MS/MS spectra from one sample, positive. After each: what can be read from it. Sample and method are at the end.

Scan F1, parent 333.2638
- Main peaks: 261.1892, 81.0701 [C6H9+], 95.0856 [C7H11+], 279.2312 [C18H31O2+], 123.1170 [C9H15+], 109.1013 [C8H13+], 289.1796, 287.2001, 67.0546 [C5H7+], 269.1899, 215.1796 [C16H23+], 91.0553 [C7H7+], 167.0704, 243.1746
Result: Ion formula probably C18H37O5+. Confidence 0.57. Eluted at 237 s.
Chance of each structure for C18H36O5 [M+H]+: Isophloionolic acid, O=C(O)CCCCCCCC(O)C(O)CCCCCCCCO 0.14; 5,8,12-trihydroxyoctadecanoic acid, CCCCCCC(O)CCCC(O)CCC(O)CCCC(=O)O 0.03; other 0.83

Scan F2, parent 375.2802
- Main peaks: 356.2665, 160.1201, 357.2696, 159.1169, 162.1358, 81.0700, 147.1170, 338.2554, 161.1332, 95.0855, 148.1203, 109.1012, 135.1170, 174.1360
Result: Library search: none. No formula scored well. By mass alone: 161.1332 C12H17+, 159.1169 C12H15+, 147.1170 C11H15+, 135.1170 C10H15+, 109.1012 C8H13+, 95.0855 C7H11+, 81.0700 C6H9+. Eluted at 238 s.

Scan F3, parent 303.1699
- Main peaks: 303.1693 [precursor], 243.1490 [C15H19N2O+], 180.1020 [C10H14NO2+], 244.1523, 166.0863 [C9H12NO2+]
- Other peaks: 124.0759 [C7H10NO+], 148.0759 [C9H10NO+], 230.1411, 285.1586 [C17H21N2O2+], 137.0600, 287.1384, 181.1055, 228.1252, 226.1231
Result: Tentatively CCC1=C(C)C(=O)NC1=Cc1[nH]c(C)c(CCC(=O)O)c1C or a related isomer (C17H22N2O3, [M+H]+). Class: Tetrapyrroles and derivatives. Confidence 0.52. Eluted at 239 s.
Chance of each structure for C17H22N2O3 [M+H]+: CCC1=C(C)C(=O)NC1=Cc1[nH]c(C)c(CCC(=O)O)c1C 0.29; CCC1=C(CC)C(=Cc2[nH]cc(CCC(=O)O)c2C)NC1=O 0.05; CCC1=C(C)C(=O)NC1=Cc1cc(C)c(CCCC(=O)O)[nH]1 0.04; other 0.62

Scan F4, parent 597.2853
- Main peaks: 464.2832, 126.0222 [C2H8NO3S+], 465.2867, 462.2676, 208.0640 [C7H14NO4S+], 337.2521, 201.1642 [C15H21+], 463.2709 [C23H43O7S+], 215.1797 [C16H23+], 339.2679 [C24H35O+], 162.0220 [C5H8NO3S+]
- Other peaks: 175.1485 [C13H19+], 319.2419, 338.2556 [C16H36NO6+]
Result: Tentatively Taurochenodeoxycholic acid 3-sulfate, CC(CCC(=O)NCCS(=O)(=O)O)C1CCC2C3C(O)CC4CC(OS(=O)(=O)O)CCC4(C)C3CCC12C or a related isomer (C26H45NO9S2, [M+NH4]+). Confidence 0.58. Eluted at 240 s.
Chance of each structure for C26H45NO9S2 [M+NH4]+: Taurochenodeoxycholic acid 3-sulfate, CC(CCC(=O)NCCS(=O)(=O)O)C1CCC2C3C(O)CC4CC(OS(=O)(=O)O)CCC4(C)C3CCC12C 0.18; Taurochenodeoxycholic acid 7-sulfate, CC(CCC(=O)NCCS(=O)(=O)O)C1CCC2C3C(OS(=O)(=O)O)CC4CC(O)CCC4(C)C3CCC12C 0.04; other 0.78

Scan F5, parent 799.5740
- Main peaks: 355.2632 [C24H35O2+], 373.2738 [C24H37O3+], 356.2666, 159.1169 [C12H15+], 337.2522 [C24H33O+], 374.2774
- Other peaks: 161.1325 [C12H17+], 147.1171 [C11H15+], 173.1326 [C13H17+], 319.2417 [C24H31+], 213.1641 [C16H21+], 145.1014 [C11H13+], 81.0700 [C6H9+], 135.1171 [C10H15+]
Result: Ion formula probably C48H79O9+. This ion alone may not settle the call. Confidence 0.78. Eluted at 240 s.

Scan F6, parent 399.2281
- Main peaks: 168.1021 [C9H14NO2+], 274.1435 [C16H20NO3+], 293.1854 [C16H25N2O3+], 107.0493 [C7H7O+], 150.0916 [C9H12NO+], 108.0809 [C7H10N+], 275.1754 [C16H23N2O2+], 214.1229 [C14H16NO+], 399.2282 [precursor]
- Other peaks: 169.1055, 275.1466, 126.0915 [C7H12NO+], 294.1889, 109.1013 [C8H13+]
Result: Likely formula C23H30N2O4 ([M+H]+, ion C23H31N2O4+). Confidence 0.83. Eluted at 242 s.

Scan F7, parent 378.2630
- Main peaks: 269.1897 [C19H25O+], 315.1952 [C20H27O3+], 251.1792 [C19H23+], 297.1844 [C20H25O2+], 270.1932, 316.1987, 279.2313 [C18H31O2+], 81.0700 [C6H9+], 126.0223, 195.1173 [C15H15+], 95.0856 [C7H11+], 107.0492 [C7H7O+], 298.1931 [C20H26O2+•], 109.1013 [C8H13+]
Result: Likely formula C22H32O4 ([M+NH4]+, ion C22H36NO4+). Class: Prenol lipids. Confidence 0.84. Eluted at 243 s.

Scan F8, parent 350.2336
- Main peaks: 269.1896 [C19H25O+], 315.1951 [C20H27O3+], 251.1791 [C19H23+], 270.1931, 305.2107 [C19H29O3+], 316.1987, 297.1840 [C20H25O2+]
- Other peaks: 195.1171, 252.1827, 287.2000 [C19H27O2+], 95.0856 [C7H11+], 259.2052 [C18H27O+], 135.1188, 213.1275
Result: Tentatively CC(C)(O)c1ccc2c(c1)C(O)CC1C(C)(C(=O)O)CCCC21C or a related isomer (C20H28O4, [M+NH4]+). Confidence 0.64. Eluted at 244 s.
Chance of each structure for C20H28O4 [M+NH4]+: CC(C)(O)c1ccc2c(c1)C(O)CC1C(C)(C(=O)O)CCCC21C 0.28; CC(CO)c1ccc2c(c1)C(O)CC1C(C)(C(=O)O)CCCC21C 0.12; 1beta,7beta-Dihydroxydehydroabietic acid, CC(C)c1ccc2c(c1)C(O)CC1C(C)(C(=O)O)CCC(O)C21C 0.05; CC(C)(O)c1ccc2c(c1)CCC1C(C)(C(=O)O)CCC(O)C21C 0.03; CC(O)(CO)c1ccc2c(c1)CCC1C(C)(C(=O)O)CCCC21C 0.03; other 0.49

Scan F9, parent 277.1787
- Main peaks: 165.0912 [C10H13O2+], 277.1793 [precursor], 231.1743 [C16H23O+], 123.0806 [C8H11O+], 121.1013 [C9H13+], 233.1321, 109.0649 [C7H9O+], 91.0542 [C7H7+], 105.0700 [C8H9+], 213.1642 [C16H21+], 117.0701 [C9H9+], 95.0855 [C7H11+], 81.0700 [C6H9+], 232.1777
Result: Tentatively 13-Keto-8(14)-Podocarpen-18-oic acid, CC1(C(=O)O)CCCC2(C)C3CCC(=O)C=C3CCC12 (C17H24O3, [M+H]+). Confidence 0.60. Eluted at 244 s.
Chance of each structure for C17H24O3 [M+H]+: 13-Keto-8(14)-Podocarpen-18-oic acid, CC1(C(=O)O)CCCC2(C)C3CCC(=O)C=C3CCC12 0.60; other 0.40

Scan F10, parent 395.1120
- Main peaks: 107.0492 [C7H7O+], 183.0291 [C8H7O5+], 301.0699 [C16H13O6+], 139.0393 [C7H7O3+], 165.0183 [C8H5O4+], 272.1276, 289.0701 [C15H13O6+], 179.0340 [C9H7O4+], 302.0732
- Other peaks: 153.0183 [C7H5O4+], 195.0291 [C9H7O5+], 243.0648 [C14H11O4+], 273.0754 [C15H13O5+], 271.1197
Result: Likely formula C22H18O7 ([M+H]+, ion C22H19O7+). Class: Diarylheptanoids. Confidence 0.98. Eluted at 244 s.
Chance of each structure for C22H18O7 [M+H]+: O=C1c2c(O)cc(O)c(Cc3ccccc3O)c2OC(c2ccc(O)cc2)C1O (in silico) 0.11; Gericudranin E, O=C1c2c(cc(O)c(Cc3ccc(O)cc3)c2O)OC(c2ccc(O)cc2)C1O 0.04; O=C1c2c(cc(O)c(Cc3ccccc3O)c2O)OC(c2ccc(O)cc2)C1O (in silico) 0.03; other 0.82

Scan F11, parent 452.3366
- Main peaks: 126.0238, 371.2589 [C24H35O3+], 389.2687 [C24H37O4+], 353.2488 [C24H33O2+], 109.1014 [C8H13+], 95.0856 [C7H11+], 107.0857 [C8H11+], 407.2815 [C24H39O5+], 81.0700 [C6H9+], 147.1171 [C11H15+], 452.3391 [precursor], 133.1031, 159.1191, 121.1029
Result: Ion formula probably C26H46NO5+. Confidence 0.89. Eluted at 245 s.

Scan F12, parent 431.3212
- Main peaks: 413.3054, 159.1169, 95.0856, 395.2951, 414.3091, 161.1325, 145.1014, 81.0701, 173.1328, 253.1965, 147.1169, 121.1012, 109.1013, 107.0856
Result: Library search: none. No formula scored well. By mass alone: 173.1328 C13H17+, 161.1325 C12H17+, 159.1169 C12H15+, 147.1169 C11H15+, 145.1014 C11H13+, 121.1012 C9H13+, 109.1013 C8H13+, 107.0856 C8H11+, 95.0856 C7H11+, 81.0701 C6H9+. Eluted at 245 s.

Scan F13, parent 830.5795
- Main peaks: 371.2581 [C24H35O3+], 407.2795 [C24H39O5+], 389.2687 [C24H37O4+], 353.2474 [C24H33O2+], 372.2617, 408.2827, 390.2722, 355.2628 [C24H35O2+], 335.2367 [C24H31O+], 373.2726 [C24H37O3+]
- Other peaks: 354.2510, 325.2523 [C23H33O+], 213.1643 [C16H21+], 391.2825 [C24H39O4+]
Result: [2M+NH4]+ of C24H38O5; probably 3-Dehydrocholic acid, CC(CCC(=O)O)C1CCC2C3C(O)CC4CC(=O)CCC4(C)C3CC(O)C12C or a near isomer. Class: Steroids and steroid derivatives. This ion alone may not settle the call. Confidence 0.77. Eluted at 246 s.

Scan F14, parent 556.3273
- Main peaks: 502.2988 [C29H44NO4S+], 267.2104 [C20H27+], 377.2842 [C27H37O+], 159.1169 [C12H15+], 503.3023, 95.0856 [C7H11+], 145.1014 [C11H13+], 126.0223 [C2H8NO3S+], 349.2891 [C26H37+], 109.1014 [C8H13+], 157.1035 [C9H17S+], 253.1949 [C19H25+], 279.2102 [C21H27+], 81.0700 [C6H9+]
Result: Likely formula C29H49NO7S ([M+H]+, ion C29H50NO7S+). Class: Steroids and steroid derivatives. Confidence 0.86. Eluted at 247 s.

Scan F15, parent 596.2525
- Main peaks: 464.2832, 126.0221 [C2H8NO3S+], 462.2673, 337.2520 [C24H33O+], 208.0639 [C7H14NO4S+], 319.2415 [C24H31+], 201.1641 [C15H21+], 465.2868, 463.2712, 209.1326 [C16H17+], 227.1433 [C16H19O+], 339.2677 [C24H35O+], 215.1794 [C16H23+], 338.2555
Result: Tentatively 3-Sulfocholyltaurine, CC(CCC(=O)NCCS(=O)(=O)O)C1CCC2C3C(O)CC4CC(OS(=O)(=O)O)CCC4(C)C3CC(O)C12C or a related isomer (C26H45NO10S2, [M+H]+). Class: Steroids and steroid derivatives. Confidence 0.52. Eluted at 251 s.
Chance of each structure for C26H45NO10S2 [M+H]+: 3-Sulfocholyltaurine, CC(CCC(=O)NCCS(=O)(=O)O)C1CCC2C3C(O)CC4CC(OS(=O)(=O)O)CCC4(C)C3CC(O)C12C 0.18; CC(CCC(=O)NCCS(=O)(=O)O)C1CCC2C3C(OS(=O)(=O)O)CC4CC(O)CCC4(C)C3CC(O)C12C 0.09; CC(CCC(=O)NCCS(=O)(=O)O)C1CCC2C3C(OS(=O)(=O)O)C(O)C4CC(O)CCC4(C)C3CCC12C 0.05; other 0.68

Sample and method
Sample origin: Mus musculus
Mass spectrometer: Q-Exactive
Preparation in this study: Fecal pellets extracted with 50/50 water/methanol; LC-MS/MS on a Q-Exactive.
Run details: material: feces; medium: high-fat diet; treatment: intermittent hypoxia (IHH); cage: 2; extract: 50/50 water/methanol; time: collection 4; setting: In chamber; latitude and longitude as deposited: 32.84 N, 117.26 W; dose: 8 weeks; genotype: LDLR knockout
Project: Mouse Fecal Metabolites
